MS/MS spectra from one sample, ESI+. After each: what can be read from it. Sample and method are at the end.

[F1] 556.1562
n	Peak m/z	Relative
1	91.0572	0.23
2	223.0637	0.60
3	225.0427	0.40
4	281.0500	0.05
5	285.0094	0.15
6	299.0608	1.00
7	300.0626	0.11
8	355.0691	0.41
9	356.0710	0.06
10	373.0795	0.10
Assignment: Reads as siloxane background ion. (p = 0.95). Eluted at 8.5 min.

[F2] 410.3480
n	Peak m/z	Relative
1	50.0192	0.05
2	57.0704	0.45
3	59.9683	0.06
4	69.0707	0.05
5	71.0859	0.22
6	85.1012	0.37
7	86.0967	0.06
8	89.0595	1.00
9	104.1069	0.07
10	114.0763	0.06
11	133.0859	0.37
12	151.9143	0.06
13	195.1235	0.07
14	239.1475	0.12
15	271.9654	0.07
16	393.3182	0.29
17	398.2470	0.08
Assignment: [M+NH4]+ of C21H44O6; a weak lead is 2-[2-[2-[2-(2-undecoxyethoxy)ethoxy]ethoxy]ethoxy]ethanol, CCCCCCCCCCCOCCOCCOCCOCCOCCO or something close to it. Class: Organooxygen compounds. (p = 0.56). Eluted at 8.0 min.
Chance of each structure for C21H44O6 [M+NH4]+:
  0.56 2-[2-[2-[2-(2-undecoxyethoxy)ethoxy]ethoxy]ethoxy]ethanol, CCCCCCCCCCCOCCOCCOCCOCCOCCO
  0.06 CC(C)CCCCCCCCOCCOCCOCCOCCOCCO
  0.05 CCCCCCCC(C)CCOCCOCCOCCOCCOCCO
  0.05 CCC(C)CCCCCCCOCCOCCOCCOCCOCCO
  0.28 none of these
Peak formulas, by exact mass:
  195.1235: C8H19O5+
  85.1012: C6H13+
  71.0859: C5H11+
  69.0707: C5H9+
  57.0704: C4H9+

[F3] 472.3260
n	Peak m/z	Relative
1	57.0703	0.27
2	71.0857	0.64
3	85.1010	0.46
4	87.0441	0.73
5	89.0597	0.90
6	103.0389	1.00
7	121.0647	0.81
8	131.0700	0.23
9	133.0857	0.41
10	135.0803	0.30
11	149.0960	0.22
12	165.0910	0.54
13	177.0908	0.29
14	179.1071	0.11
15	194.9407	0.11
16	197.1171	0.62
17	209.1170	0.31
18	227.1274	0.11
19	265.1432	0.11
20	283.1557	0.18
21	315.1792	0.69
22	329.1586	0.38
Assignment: [M+NH4]+ of C25H42O7; a weak lead is CCCCCCCCCc1ccc(OCCOCCOCCOCCOCC(=O)O)cc1 or something close to it. (p = 0.52). Eluted at 8.4 min.
Chance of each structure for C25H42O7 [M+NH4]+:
  0.14 CCCCCCCCCc1ccc(OCCOCCOCCOCCOCC(=O)O)cc1
  0.09 CCC(C)CCC(CC)c1ccc(OCCOCCOCCOCCOCC(=O)O)cc1
  0.05 CCCCCCC(C)(C)c1ccc(OCCOCCOCCOCCOCC(=O)O)cc1 (in silico)
  0.72 none of these
Peak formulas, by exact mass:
  329.1586: C16H25O7+
  315.1792: C16H27O6+
  227.1274: C12H19O4+
  209.1170: C12H17O3+
  197.1171: C11H17O3+
  179.1071: C11H15O2+
  177.0908: C11H13O2+
  165.0910: C10H13O2+
  149.0960: C10H13O+
  135.0803: C9H11O+
  131.0700: C6H11O3+
  121.0647: C8H9O+
  103.0389: C4H7O3+
  87.0441: C4H7O2+
  85.1010: C6H13+
  71.0857: C5H11+
  57.0703: C4H9+

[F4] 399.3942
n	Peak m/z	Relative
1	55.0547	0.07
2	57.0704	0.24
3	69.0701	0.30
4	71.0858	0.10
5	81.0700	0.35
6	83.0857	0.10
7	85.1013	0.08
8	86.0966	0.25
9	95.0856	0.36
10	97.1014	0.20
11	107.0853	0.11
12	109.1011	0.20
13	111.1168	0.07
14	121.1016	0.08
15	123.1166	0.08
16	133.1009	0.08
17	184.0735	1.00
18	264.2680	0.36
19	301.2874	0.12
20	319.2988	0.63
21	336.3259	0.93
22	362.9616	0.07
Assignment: By mass alone: 133.1009 C10H13+, 123.1166 C9H15+, 121.1016 C9H13+, 111.1168 C8H15+, 109.1011 C8H13+, 107.0853 C8H11+, 97.1014 C7H13+, 95.0856 C7H11+, 86.0966 C5H12N+, 85.1013 C6H13+, 83.0857 C6H11+, 81.0700 C6H9+, 71.0858 C5H11+, 69.0701 C5H9+, 57.0704 C4H9+, 55.0547 C4H7+. Eluted at 8.5 min.

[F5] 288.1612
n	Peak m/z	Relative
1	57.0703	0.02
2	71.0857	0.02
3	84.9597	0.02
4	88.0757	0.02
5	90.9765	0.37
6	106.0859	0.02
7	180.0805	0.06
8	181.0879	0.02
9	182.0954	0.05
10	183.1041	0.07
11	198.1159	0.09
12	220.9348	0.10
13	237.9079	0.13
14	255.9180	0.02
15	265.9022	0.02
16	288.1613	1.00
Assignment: By mass alone: 106.0859 C4H12NO2+, 88.0757 C4H10NO+. Eluted at 8.4 min.

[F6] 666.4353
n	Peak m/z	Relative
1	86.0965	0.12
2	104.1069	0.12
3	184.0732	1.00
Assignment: Tentatively the lipid PC 25:1;O2 (C33H64NO10P, [M+H]+). (p = 0.68). Eluted at 8.1 min.
Peak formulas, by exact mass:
  184.0732: C5H15NO4P+
  104.1069: C5H14NO+
  86.0965: C5H12N+

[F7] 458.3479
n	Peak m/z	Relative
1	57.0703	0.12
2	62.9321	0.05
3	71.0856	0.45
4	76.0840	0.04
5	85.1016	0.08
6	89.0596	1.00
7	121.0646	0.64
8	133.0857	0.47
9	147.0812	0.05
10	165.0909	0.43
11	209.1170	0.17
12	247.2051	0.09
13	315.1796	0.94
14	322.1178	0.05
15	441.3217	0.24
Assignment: [M+NH4]+ of C25H44O6; a weak lead is CCCCCCCCCc1ccc(OCCOCCOCCOCCOCCO)cc1 or something close to it. Class: Benzene and substituted derivatives. (p = 0.51). Eluted at 8.1 min.
Chance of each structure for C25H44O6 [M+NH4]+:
  0.28 CCCCCCC(C)(C)c1ccc(OCCOCCOCCOCCOCCO)cc1
  0.14 CCCCCCCCCc1ccc(OCCOCCOCCOCCOCCO)cc1
  0.58 none of these
Peak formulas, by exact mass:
  441.3217: C25H45O6+ loss of NH3
  315.1796: C16H27O6+
  247.2051: C17H27O+
  209.1170: C12H17O3+
  165.0909: C10H13O2+
  147.0812: C10H11O+
  121.0646: C8H9O+
  85.1016: C6H13+
  71.0856: C5H11+
  57.0703: C4H9+

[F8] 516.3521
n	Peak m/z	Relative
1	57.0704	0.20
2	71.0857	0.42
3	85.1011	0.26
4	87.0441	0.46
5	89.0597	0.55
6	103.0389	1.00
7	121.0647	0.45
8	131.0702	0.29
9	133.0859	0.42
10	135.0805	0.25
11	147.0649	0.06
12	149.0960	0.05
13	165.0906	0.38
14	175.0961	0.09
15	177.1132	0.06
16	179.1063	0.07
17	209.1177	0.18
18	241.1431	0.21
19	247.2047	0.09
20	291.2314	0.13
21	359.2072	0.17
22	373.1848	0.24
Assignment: [M+NH4]+ of C27H46O8; a weak lead is CCCCCCCCCc1ccc(OCCOCCOCCOCCOCCOCC(=O)O)cc1 or something close to it. (p = 0.52). Eluted at 8.5 min.
Chance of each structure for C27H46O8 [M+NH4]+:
  0.42 CCCCCCCCCc1ccc(OCCOCCOCCOCCOCCOCC(=O)O)cc1
  0.08 CCC(C)CCC(CC)c1ccc(OCCOCCOCCOCCOCCOCC(=O)O)cc1
  0.50 none of these
Peak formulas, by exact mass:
  373.1848: C18H29O8+
  359.2072: C18H31O7+
  291.2314: C19H31O2+
  247.2047: C17H27O+
  241.1431: C13H21O4+
  209.1177: C12H17O3+
  179.1063: C11H15O2+
  175.0961: C8H15O4+
  165.0906: C10H13O2+
  149.0960: C10H13O+
  147.0649: C6H11O4+
  135.0805: C9H11O+
  131.0702: C6H11O3+
  121.0647: C8H9O+
  103.0389: C4H7O3+
  87.0441: C4H7O2+
  85.1011: C6H13+
  71.0857: C5H11+
  57.0704: C4H9+

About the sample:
Sample origin: Homo sapiens
Acquired on: Q Exactive
This injection: dose: dilution factor 1; extract: 80% ethanol; material: serum (NIST SRM 1950); method: Luna 1.6 um C18 PS
Title: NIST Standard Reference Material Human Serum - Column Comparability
